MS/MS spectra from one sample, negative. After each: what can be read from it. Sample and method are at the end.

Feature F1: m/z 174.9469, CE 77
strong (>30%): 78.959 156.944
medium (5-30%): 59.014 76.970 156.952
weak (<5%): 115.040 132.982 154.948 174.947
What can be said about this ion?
Reads as inorganic or metal-containing ion. The spectrum may be mixed. It comes off at 518 s.

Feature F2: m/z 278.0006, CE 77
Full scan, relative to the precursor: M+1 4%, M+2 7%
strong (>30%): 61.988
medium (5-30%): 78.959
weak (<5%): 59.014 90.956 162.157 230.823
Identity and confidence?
Formula candidates: C7H9N3O5PS- (score 0.59, explains 77%). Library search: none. It comes off at 518 s.

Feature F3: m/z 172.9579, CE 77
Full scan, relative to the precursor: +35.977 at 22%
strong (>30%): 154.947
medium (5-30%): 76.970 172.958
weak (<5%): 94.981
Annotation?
Reads as inorganic or metal-containing ion. It comes off at 518 s.

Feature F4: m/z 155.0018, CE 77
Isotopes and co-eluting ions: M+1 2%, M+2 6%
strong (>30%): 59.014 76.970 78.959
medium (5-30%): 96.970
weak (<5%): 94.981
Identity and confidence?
Reads as inorganic or metal-containing ion. It comes off at 519 s.

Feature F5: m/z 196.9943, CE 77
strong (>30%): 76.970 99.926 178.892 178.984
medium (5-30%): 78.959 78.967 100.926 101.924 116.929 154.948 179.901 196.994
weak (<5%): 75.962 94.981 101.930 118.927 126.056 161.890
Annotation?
Reads as inorganic or metal-containing ion. The spectrum may be mixed. It comes off at 519 s.

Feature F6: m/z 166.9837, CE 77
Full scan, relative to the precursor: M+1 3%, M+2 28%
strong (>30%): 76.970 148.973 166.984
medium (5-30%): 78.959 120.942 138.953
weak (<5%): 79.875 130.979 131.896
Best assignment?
Reads as inorganic or metal-containing ion. It comes off at 519 s.

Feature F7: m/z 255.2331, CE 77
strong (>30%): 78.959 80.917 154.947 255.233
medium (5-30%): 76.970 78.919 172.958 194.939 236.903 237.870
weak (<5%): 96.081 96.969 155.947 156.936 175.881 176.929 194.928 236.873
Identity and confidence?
The ion is C16H31O2-. Some main peaks are unassigned, so the spectrum may be mixed. The spectrum may be mixed. It comes off at 519 s.

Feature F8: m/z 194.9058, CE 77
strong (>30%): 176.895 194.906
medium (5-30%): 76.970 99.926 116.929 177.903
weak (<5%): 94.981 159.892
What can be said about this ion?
Reads as inorganic or metal-containing ion. It comes off at 519 s.

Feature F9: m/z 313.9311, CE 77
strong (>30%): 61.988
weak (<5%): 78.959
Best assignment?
Reads as inorganic or metal-containing ion. A better scan would help confirm this. It comes off at 520 s.

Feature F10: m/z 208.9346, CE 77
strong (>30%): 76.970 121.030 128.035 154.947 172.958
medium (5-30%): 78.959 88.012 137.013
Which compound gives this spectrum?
Reads as inorganic or metal-containing ion. It comes off at 520 s.

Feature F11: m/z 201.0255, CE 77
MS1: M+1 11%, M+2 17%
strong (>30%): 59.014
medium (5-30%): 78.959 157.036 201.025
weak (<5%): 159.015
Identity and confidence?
Formula candidates: C5H13O4S2- (score 0.14, explains 60%). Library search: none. It comes off at 520 s.

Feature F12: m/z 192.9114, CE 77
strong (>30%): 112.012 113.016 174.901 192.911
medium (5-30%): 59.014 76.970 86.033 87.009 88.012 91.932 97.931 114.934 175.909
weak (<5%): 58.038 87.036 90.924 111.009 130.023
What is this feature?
Reads as inorganic or metal-containing ion. The spectrum may be mixed. It comes off at 520 s.

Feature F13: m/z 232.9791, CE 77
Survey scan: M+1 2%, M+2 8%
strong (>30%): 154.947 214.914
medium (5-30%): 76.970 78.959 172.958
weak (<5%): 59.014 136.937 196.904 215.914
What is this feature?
Reads as inorganic or metal-containing ion. It comes off at 521 s.

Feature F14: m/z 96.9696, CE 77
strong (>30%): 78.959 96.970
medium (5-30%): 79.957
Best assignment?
Reads as inorganic or metal-containing ion. It comes off at 521 s.

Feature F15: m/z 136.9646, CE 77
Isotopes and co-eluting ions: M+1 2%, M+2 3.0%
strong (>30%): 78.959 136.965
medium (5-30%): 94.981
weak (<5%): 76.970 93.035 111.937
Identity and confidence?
Ion formula probably C2H2O5P-. It comes off at 521 s.
Assigned peaks: 78.959 = O3P- (loss of C2H2O2); 136.965 = C2H2O5P- (precursor)
Possible structures for C2H3O5P [M-H]- (probability): O=C1COP(=O)(O)O1 (in silico): 11%; not listed: 89%

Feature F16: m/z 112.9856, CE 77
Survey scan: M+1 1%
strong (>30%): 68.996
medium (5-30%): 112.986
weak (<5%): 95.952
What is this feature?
[M-H]- of C2HF3O2, probably Trifluoroacetic acid, O=C(O)C(F)(F)F. It comes off at 522 s.
Assigned peaks: 68.996 = CF3- (loss of CO2); 112.986 = C2F3O2- (precursor)
Possible structures for C2HF3O2 [M-H]- (probability): Trifluoroacetic acid, O=C(O)C(F)(F)F: 82%; not listed: 18%

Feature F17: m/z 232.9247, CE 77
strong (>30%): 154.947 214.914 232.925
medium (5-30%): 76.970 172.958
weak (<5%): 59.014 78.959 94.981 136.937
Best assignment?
Reads as inorganic or metal-containing ion. The spectrum may be mixed. It comes off at 522 s.

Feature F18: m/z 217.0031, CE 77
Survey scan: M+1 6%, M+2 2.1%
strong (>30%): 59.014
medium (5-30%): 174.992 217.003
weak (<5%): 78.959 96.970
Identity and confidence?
Mass differences fit C2H2O to 174.992. Low-mass fragments fit 59.014 C2H3O2-. Formula candidates: C4H11O6P2- (score 0.22, explains 62%). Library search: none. It comes off at 523 s.

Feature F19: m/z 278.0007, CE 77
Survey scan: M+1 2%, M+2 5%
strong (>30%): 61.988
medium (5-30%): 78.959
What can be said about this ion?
Formula candidates: C7H9N3O5PS- (score 0.58, explains 67%). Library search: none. It comes off at 523 s.

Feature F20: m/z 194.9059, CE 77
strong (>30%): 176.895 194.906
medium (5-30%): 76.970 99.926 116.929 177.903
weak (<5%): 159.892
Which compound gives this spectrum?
Reads as inorganic or metal-containing ion. It comes off at 523 s.

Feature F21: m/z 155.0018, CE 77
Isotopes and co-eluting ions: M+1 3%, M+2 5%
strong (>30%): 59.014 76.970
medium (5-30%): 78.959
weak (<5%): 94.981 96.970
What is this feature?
Reads as inorganic or metal-containing ion. It comes off at 524 s.

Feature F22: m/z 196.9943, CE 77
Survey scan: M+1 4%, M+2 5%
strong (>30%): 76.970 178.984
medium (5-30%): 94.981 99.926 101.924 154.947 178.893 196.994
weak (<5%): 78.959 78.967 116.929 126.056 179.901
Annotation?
Reads as inorganic or metal-containing ion. It comes off at 524 s.

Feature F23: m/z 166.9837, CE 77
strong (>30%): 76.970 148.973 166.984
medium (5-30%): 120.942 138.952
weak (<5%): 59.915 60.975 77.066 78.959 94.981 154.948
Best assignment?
Reads as inorganic or metal-containing ion. It comes off at 524 s.

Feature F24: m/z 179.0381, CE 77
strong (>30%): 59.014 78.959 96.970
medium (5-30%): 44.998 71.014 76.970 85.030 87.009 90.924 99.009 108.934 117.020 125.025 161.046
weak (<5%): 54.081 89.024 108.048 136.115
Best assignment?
Low-mass fragments fit 117.020 C4H5O4-, 87.009 C3H3O3-, 85.030 C4H5O2-, 71.014 C3H3O2-, 59.014 C2H3O2-. No confident formula. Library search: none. The spectrum may be mixed. It comes off at 524 s.

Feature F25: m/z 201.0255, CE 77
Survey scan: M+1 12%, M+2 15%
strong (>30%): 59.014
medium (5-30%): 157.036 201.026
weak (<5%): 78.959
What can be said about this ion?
Formula candidates: C5H13O4S2- (score 0.10, explains 60%). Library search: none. It comes off at 525 s.

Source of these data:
Species: Mus musculus
MS platform: Thermo orbitrap exploris 240
Genotype: control (empty vector)
Material: differentiated brown adipocytes
Time: 6 h
Treatment: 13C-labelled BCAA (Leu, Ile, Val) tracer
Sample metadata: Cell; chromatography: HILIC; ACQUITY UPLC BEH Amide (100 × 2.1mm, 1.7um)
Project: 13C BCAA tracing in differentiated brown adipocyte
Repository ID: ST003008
